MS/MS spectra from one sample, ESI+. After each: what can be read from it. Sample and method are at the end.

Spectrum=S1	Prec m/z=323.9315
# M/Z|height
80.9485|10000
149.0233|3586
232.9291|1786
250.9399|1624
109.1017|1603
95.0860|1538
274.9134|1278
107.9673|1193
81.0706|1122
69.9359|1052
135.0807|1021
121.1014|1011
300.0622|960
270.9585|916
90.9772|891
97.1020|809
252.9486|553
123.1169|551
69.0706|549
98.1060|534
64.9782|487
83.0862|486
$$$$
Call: Likely inorganic or metal-containing ion. This scan alone may not settle the call. RT = 184 s

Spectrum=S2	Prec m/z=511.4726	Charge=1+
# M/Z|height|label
71.0862|10000|C5H11+
85.1017|8662|C6H13+
129.0547|7554|C6H9O3+
57.0707|7529|C4H9+
147.0651|6772|C6H11O4+
101.0601|5161|C5H9O2+
111.0443|3083|C6H7O2+
89.0602|1252|
99.1172|1205|C7H15+
80.9485|710|
133.0860|699|
113.1326|668|C8H17+
90.9773|461|
83.0499|425|C5H7O+
148.0687|410|
72.0894|400|
105.0704|386|
86.1052|368|
130.0581|342|
55.0550|324|
127.1482|301|
107.9672|273|
$$$$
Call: The ion is C32H63O4+. Class: Fatty Acyls. This scan alone may not settle the call. RT = 186 s

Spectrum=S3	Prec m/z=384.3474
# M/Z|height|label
324.3258|10000|
97.1016|4729|C7H13+
83.0861|4158|C6H11+
250.9390|3418|
95.0861|3301|C7H11+
232.9280|3262|
135.1169|3062|C10H15+
111.1172|2949|C8H15+
303.3047|2715|C22H39+ (loss of CH7NO3)
81.0705|2620|C6H9+
338.3416|2605|C22H44NO+ (loss of CH2O2)
109.1015|2568|C8H13+
149.1326|2234|C11H17+
121.1013|2224|C9H13+
321.3141|2111|
100.0762|2008|C5H10NO+
69.0706|1969|C5H9+
114.0918|1840|C6H12NO+
71.0863|1812|C5H11+
57.0707|1545|C4H9+
123.1168|1489|
85.1017|1458|C6H13+
$$$$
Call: The ion is C23H46NO3+. RT = 189 s

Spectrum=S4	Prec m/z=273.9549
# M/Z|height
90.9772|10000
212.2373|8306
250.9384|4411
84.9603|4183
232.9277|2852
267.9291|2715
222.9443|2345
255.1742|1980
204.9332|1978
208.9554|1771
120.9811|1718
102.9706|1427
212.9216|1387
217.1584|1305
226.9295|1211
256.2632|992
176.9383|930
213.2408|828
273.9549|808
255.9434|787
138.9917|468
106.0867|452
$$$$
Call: Likely inorganic or metal-containing ion. RT = 191 s

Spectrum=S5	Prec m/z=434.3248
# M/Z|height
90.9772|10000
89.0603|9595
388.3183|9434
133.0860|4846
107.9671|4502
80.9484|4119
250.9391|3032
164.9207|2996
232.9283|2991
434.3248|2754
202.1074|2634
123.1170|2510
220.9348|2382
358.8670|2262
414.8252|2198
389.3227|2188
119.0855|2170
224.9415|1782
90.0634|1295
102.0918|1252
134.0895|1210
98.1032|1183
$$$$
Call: Low-mass fragments fit 133.0860 C6H13O3+, 119.0855 C9H11+, 102.0918 C5H12NO+, 89.0603 C4H9O2+. Formula: undetermined. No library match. RT = 192 s

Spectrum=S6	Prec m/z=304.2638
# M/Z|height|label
304.2639|10000|C20H34NO+ (precursor)
128.1072|1759|C7H14NO+ (loss of C13H20)
90.9771|1057|
107.9671|867|
72.0451|853|C3H6NO+
135.1169|832|C10H15+ (loss of C10H19NO)
274.9058|783|
95.0861|751|C7H11+
105.0701|695|C8H9+ (loss of C12H25NO)
149.1329|591|C11H17+ (loss of C9H17NO)
142.1228|566|C8H16NO+ (loss of C12H18)
121.1010|550|C9H13+ (loss of C11H21NO)
81.0706|537|C6H9+
113.0602|520|
292.9163|418|
258.9292|392|
109.1015|385|C8H13+ (loss of C12H21NO)
123.1171|355|
107.0859|331|C8H11+ (loss of C12H23NO)
137.0962|324|C9H13O+ (loss of C11H21N)
106.9511|323|
89.0604|311|
$$$$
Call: Tentative composition C20H34NO+. RT = 198 s

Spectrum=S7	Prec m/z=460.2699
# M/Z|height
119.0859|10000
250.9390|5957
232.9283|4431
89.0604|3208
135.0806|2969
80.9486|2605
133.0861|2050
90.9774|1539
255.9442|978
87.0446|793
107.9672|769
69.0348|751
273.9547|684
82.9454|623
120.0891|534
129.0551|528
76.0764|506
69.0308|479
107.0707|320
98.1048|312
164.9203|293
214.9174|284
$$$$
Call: Low-mass fragments fit 135.0806 C9H11O+, 133.0861 C6H13O3+, 129.0551 C6H9O3+, 119.0859 C9H11+, 89.0604 C4H9O2+, 87.0446 C4H7O2+, 76.0764 C3H10NO+. Formula: undetermined. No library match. RT = 201 s

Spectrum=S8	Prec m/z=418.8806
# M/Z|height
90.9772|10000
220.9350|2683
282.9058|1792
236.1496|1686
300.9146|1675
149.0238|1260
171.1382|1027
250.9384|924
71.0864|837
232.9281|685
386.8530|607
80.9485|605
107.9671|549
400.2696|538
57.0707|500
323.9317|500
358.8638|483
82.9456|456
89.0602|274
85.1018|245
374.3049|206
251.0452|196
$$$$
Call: Likely inorganic or metal-containing ion. RT = 205 s

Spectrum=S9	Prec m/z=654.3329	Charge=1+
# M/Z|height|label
581.2433|10000|C38H33N2O4+ (loss of C4H11N)
525.1814|6787|C34H25N2O4+ (loss of C8H19N)
89.0603|4480|
133.0862|2238|
582.2487|2196|
393.0865|2159|
90.9773|1765|
80.9485|1569|
105.0705|1168|C8H9+
337.0254|1165|
107.9674|1060|
469.1198|975|C30H17N2O4+ (loss of C12H27N)
526.1837|919|
90.0635|467|
87.0448|400|
637.3078|396|
525.1055|365|
147.1163|341|
82.9455|275|
134.0893|268|
254.2227|264|
197.0592|255|
$$$$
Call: Tentative composition C42H44N3O4+. RT = 207 s

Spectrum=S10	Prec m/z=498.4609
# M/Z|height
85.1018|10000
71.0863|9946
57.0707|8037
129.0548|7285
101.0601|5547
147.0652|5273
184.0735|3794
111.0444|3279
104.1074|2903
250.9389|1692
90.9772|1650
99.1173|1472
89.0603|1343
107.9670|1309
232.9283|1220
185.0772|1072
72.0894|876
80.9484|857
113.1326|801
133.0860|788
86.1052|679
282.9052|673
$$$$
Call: Low-mass fragments fit 133.0860 C6H13O3+, 129.0548 C6H9O3+, 113.1326 C8H17+, 111.0444 C6H7O2+, 104.1074 C5H14NO+, 101.0601 C5H9O2+, 99.1173 C7H15+, 89.0603 C4H9O2+, 85.1018 C6H13+, 71.0863 C5H11+. Formula: undetermined. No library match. RT = 209 s

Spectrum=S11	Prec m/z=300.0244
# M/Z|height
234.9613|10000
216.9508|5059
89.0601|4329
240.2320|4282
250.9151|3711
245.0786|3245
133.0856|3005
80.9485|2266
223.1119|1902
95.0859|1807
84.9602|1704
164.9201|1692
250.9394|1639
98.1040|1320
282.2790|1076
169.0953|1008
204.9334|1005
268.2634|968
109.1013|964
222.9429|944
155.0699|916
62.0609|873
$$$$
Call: Low-mass fragments fit 95.0859 C7H11+, 89.0601 C4H9O2+. Formula: undetermined. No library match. RT = 214 s

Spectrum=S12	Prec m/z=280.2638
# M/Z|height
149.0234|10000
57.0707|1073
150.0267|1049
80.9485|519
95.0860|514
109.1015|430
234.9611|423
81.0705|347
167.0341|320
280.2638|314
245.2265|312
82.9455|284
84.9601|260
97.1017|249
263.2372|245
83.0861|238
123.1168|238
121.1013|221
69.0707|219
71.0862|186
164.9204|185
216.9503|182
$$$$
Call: Tentative composition C18H34NO+. This ion alone may not settle the call. Some main peaks are unassigned, so the spectrum may be mixed. RT = 229 s

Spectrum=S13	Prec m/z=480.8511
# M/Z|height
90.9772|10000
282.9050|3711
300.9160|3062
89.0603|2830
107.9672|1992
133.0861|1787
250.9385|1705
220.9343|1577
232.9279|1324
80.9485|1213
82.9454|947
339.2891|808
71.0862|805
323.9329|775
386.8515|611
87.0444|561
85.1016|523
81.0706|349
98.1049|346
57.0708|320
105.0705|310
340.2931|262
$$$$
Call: Likely inorganic or metal-containing ion. RT = 233 s

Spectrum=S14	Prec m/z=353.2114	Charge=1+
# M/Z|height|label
353.2110|10000|C23H29O3+ (precursor)
90.9773|8501|
297.1485|5923|C19H21O3+ (loss of C4H8)
107.9673|5596|
269.1538|5283|C18H21O2+ (loss of C5H8O)
234.9614|4312|
109.1016|3481|C8H13+
121.1013|3262|C9H13+
95.0861|3115|C7H11+
81.0705|2830|C6H9+
80.9486|2522|
123.1168|2350|
83.0861|2292|C6H11+
97.1015|2292|C7H13+
57.0707|2263|C4H9+
335.2021|2206|C23H27O2+ (loss of H2O)
216.9502|2190|
164.9206|2179|
175.1112|2161|
69.0706|1958|C5H9+
241.0864|1599|C15H13O3+ (loss of C8H16)
147.1169|1527|C11H15+
$$$$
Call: Likely formula C23H28O3 ([M+H]+, ion C23H29O3+). RT = 252 s

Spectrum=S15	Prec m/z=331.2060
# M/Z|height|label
331.2059|10000|C24H27O+ (precursor)
119.0859|6772|C9H11+
98.9847|4053|
313.1952|2473|C24H25+ (loss of H2O)
80.9485|2356|
145.1013|2345|C11H13+ (loss of C13H14O)
197.1330|2214|C15H17+ (loss of C9H10O)
298.1718|1824|C23H22+•
278.8879|1128|
296.8973|1115|
225.1279|1005|C16H17O+ (loss of C8H10)
250.9390|988|
232.9285|784|
271.1498|771|C21H19+ (loss of C3H8O)
268.2999|758|
157.1013|575|C12H13+ (loss of C12H14O)
248.9000|565|
82.9454|563|
207.1168|550|C16H15+ (loss of C8H12O)
169.1012|548|C13H13+ (loss of C11H14O)
302.8775|500|
183.1170|481|C14H15+ (loss of C10H12O)
$$$$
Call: Likely formula C24H26O ([M+H]+, ion C24H27O+). RT = 253 s.
Structure candidates for C24H26O [M+H]+, most likely first: 2,6-bis[(3,4-dimethylphenyl)methylidene]cyclohexan-1-one, Cc1ccc(C=C2CCCC(=Cc3ccc(C)c(C)c3)C2=O)cc1C (19%) | 2,6-bis[(2,4-dimethylphenyl)methylidene]cyclohexan-1-one, Cc1ccc(C=C2CCCC(=Cc3ccc(C)cc3C)C2=O)c(C)c1 (5%) | Cc1cc(C)cc(C=C2CCCC(=Cc3cc(C)cc(C)c3)C2=O)c1 (in silico) (4%) | something else (72%)

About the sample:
Species: Mus musculus
MS platform: Q Exactive Plus
Material: cells
Treatment: acetamiprid
Strain: Neuro-2a
Data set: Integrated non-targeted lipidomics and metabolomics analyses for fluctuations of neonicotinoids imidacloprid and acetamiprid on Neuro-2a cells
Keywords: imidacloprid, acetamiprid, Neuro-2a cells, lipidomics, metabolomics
